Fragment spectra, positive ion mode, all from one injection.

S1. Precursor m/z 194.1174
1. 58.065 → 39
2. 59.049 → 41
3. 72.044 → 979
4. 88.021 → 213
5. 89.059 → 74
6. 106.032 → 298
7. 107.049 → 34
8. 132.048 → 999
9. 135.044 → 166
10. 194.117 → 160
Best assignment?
Ion formula C11H16NO2+; adduct and structure open. This scan alone may not settle the call. Much of the strong signal is not assigned to this ion. Observed at 239 s.

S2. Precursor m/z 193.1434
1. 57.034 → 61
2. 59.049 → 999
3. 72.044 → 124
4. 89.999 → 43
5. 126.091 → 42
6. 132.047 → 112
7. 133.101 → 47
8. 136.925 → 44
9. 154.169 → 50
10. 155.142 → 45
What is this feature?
Tentative composition C9H21O4+. (p = 0.71). Observed at 242 s.
Chance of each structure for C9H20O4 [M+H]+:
- 2-[2-(2-hydroxypropoxy)propoxy]propan-1-ol, CC(O)COC(C)COC(C)CO 17%
- other 83%
Peak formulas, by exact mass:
- 59.049 C3H7O+
- 57.034 C3H5O+

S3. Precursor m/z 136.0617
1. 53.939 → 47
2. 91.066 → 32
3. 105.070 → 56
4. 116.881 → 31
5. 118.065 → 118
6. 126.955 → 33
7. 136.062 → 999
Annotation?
Tentative composition C5H6N5+. Observed at 239 s.

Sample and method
Mass spectrometer: Q Exactive
Run type: blank
Dataset: BAAT knockout mouse metabolome
